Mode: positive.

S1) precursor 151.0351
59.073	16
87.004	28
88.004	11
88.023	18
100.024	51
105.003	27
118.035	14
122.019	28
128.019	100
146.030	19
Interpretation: Likely magnesium adduct ion: MgC5H7N2O2+. Confidence 0.64. Elutes at 259 s.

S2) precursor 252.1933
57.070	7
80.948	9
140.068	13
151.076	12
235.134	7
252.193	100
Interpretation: The ion is C13H27NNaO2+. This ion alone may not settle the call. Elutes at 263 s.

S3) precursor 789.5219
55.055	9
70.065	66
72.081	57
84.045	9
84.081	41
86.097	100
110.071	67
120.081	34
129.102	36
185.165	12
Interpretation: Small ions: 129.102 C6H13N2O+, 120.081 C8H10N+, 110.071 C5H8N3+, 86.097 C5H12N+, 84.081 C5H10N+, 84.045 C4H6NO+, 72.081 C4H10N+, 70.065 C4H8N+, 55.055 C4H7+. No formula scored well. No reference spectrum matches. Elutes at 264 s.

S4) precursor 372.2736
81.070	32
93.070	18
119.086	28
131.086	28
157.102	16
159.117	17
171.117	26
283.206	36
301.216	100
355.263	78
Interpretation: [M+NH4]+ of C20H34O5; probably dinoprost, CCCCCC(O)C=CC1C(O)CC(O)C1CC=CCCCC(=O)O or a near isomer. Likely class: Fatty Acyls. Confidence 0.83. Elutes at 264 s.
Peak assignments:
  81.070 = C6H9+
  93.070 = C7H9+
  119.086 = C9H11+
  131.086 = C10H11+
  157.102 = C12H13+
  159.117 = C12H15+
  171.117 = C13H15+
  283.206 = C20H27O+ loss of H11NO4
  301.216 = C20H29O2+ loss of H9NO3
Candidates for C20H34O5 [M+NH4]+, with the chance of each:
  dinoprost, CCCCCC(O)C=CC1C(O)CC(O)C1CC=CCCCC(=O)O (0.40)
  CCCCCC(O)C=CC1CC(O)CC1(O)CC=CCCCC(=O)O (0.11)
  5-F2c-IsoP, CCCCCC=CCC1C(O)CC(O)C1C=CC(O)CCCC(=O)O (0.10)
  CCCCC=CCC1C(O)CC(O)C1C=CC(O)CCCCC(=O)O (0.05)
  none of these (0.34)

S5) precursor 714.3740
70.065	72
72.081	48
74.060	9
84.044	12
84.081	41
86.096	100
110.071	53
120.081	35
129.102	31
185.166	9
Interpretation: Small ions: 129.102 C6H13N2O+, 120.081 C8H10N+, 110.071 C5H8N3+, 86.096 C5H12N+, 84.081 C5H10N+, 84.044 C4H6NO+, 74.060 C3H8NO+, 72.081 C4H10N+, 70.065 C4H8N+. No formula scored well. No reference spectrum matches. Elutes at 266 s.

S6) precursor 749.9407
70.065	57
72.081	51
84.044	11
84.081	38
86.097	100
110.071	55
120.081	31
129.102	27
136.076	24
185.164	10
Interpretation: Small ions: 136.076 C8H10NO+, 129.102 C6H13N2O+, 120.081 C8H10N+, 110.071 C5H8N3+, 86.097 C5H12N+, 84.081 C5H10N+, 84.044 C4H6NO+, 72.081 C4H10N+, 70.065 C4H8N+. No formula scored well. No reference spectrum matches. Elutes at 266 s.

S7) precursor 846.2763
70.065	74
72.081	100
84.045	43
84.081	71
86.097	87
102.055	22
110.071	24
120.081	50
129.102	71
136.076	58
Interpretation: Small ions: 136.076 C8H10NO+, 129.102 C6H13N2O+, 120.081 C8H10N+, 110.071 C5H8N3+, 102.055 C4H8NO2+, 86.097 C5H12N+, 84.081 C5H10N+, 84.045 C4H6NO+, 72.081 C4H10N+, 70.065 C4H8N+. No formula scored well. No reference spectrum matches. Elutes at 267 s.

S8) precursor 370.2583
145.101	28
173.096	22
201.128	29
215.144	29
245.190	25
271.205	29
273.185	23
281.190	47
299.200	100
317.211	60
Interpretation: [M+NH4]+ of C20H32O5; probably Prostaglandin E2, CCCCCC(O)C=CC1C(O)CC(=O)C1CC=CCCCC(=O)O or a near isomer. Likely class: Fatty Acyls. Confidence 0.83. Elutes at 269 s.
Peak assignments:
  145.101 = C11H13+
  173.096 = C12H13O+
  201.128 = C14H17O+
  245.190 = C17H25O+
  271.205 = C19H27O+ loss of CH9NO4
  273.185 = C18H25O2+ loss of C2H11NO3
  281.190 = C20H25O+ loss of H11NO4
  299.200 = C20H27O2+ loss of H9NO3
  317.211 = C20H29O3+ loss of 2 H2O + NH3
Candidates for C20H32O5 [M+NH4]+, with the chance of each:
  Prostaglandin E2, CCCCCC(O)C=CC1C(O)CC(=O)C1CC=CCCCC(=O)O (0.49)
  CCCCCC=CCC1C(=O)CC(O)C1C=CC(O)CCCC(=O)O (0.09)
  none of these (0.42)

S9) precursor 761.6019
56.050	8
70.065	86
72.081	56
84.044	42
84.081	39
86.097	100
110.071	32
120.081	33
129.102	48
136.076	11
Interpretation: Small ions: 136.076 C8H10NO+, 129.102 C6H13N2O+, 120.081 C8H10N+, 110.071 C5H8N3+, 86.097 C5H12N+, 84.081 C5H10N+, 84.044 C4H6NO+, 72.081 C4H10N+, 70.065 C4H8N+. No formula scored well. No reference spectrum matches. Elutes at 269 s.

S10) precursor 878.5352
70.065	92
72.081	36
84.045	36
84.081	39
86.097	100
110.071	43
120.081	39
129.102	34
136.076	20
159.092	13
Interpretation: Small ions: 159.092 C10H11N2+, 136.076 C8H10NO+, 129.102 C6H13N2O+, 120.081 C8H10N+, 110.071 C5H8N3+, 86.097 C5H12N+, 84.081 C5H10N+, 84.045 C4H6NO+, 72.081 C4H10N+, 70.065 C4H8N+. No formula scored well. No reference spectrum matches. Elutes at 279 s.

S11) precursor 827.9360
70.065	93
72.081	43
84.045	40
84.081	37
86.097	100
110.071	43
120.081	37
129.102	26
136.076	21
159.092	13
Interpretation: Small ions: 159.092 C10H11N2+, 136.076 C8H10NO+, 129.102 C6H13N2O+, 120.081 C8H10N+, 110.071 C5H8N3+, 86.097 C5H12N+, 84.081 C5H10N+, 84.045 C4H6NO+, 72.081 C4H10N+, 70.065 C4H8N+. No formula scored well. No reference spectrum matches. Elutes at 279 s.

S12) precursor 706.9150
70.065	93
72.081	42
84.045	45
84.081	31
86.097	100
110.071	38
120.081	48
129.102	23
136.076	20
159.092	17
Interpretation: Small ions: 159.092 C10H11N2+, 136.076 C8H10NO+, 129.102 C6H13N2O+, 120.081 C8H10N+, 110.071 C5H8N3+, 86.097 C5H12N+, 84.081 C5H10N+, 84.045 C4H6NO+, 72.081 C4H10N+, 70.065 C4H8N+. No formula scored well. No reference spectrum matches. Elutes at 280 s.

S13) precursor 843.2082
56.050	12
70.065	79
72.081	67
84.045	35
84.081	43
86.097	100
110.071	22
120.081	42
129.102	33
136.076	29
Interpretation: Small ions: 136.076 C8H10NO+, 129.102 C6H13N2O+, 120.081 C8H10N+, 110.071 C5H8N3+, 86.097 C5H12N+, 84.081 C5H10N+, 84.045 C4H6NO+, 72.081 C4H10N+, 70.065 C4H8N+, 56.050 C3H6N+. No formula scored well. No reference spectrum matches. Elutes at 280 s.

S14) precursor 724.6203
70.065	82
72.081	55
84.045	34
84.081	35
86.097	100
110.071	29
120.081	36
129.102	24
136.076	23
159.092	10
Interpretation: Small ions: 159.092 C10H11N2+, 136.076 C8H10NO+, 129.102 C6H13N2O+, 120.081 C8H10N+, 110.071 C5H8N3+, 86.097 C5H12N+, 84.081 C5H10N+, 84.045 C4H6NO+, 72.081 C4H10N+, 70.065 C4H8N+. Tentative formulas, best first: C42H82N3O6+ (score 0.37, explains 97%). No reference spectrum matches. Elutes at 284 s.

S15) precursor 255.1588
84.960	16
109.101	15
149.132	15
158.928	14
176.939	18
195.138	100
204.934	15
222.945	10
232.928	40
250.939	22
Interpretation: Ion C14H23O4+, likely [M+H]+ of C14H22O4; structure open. Confidence 0.89. Elutes at 285 s.
Peak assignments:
  109.101 = C8H13+
  149.132 = C11H17+
  195.138 = C12H19O2+ loss of C2H4O2
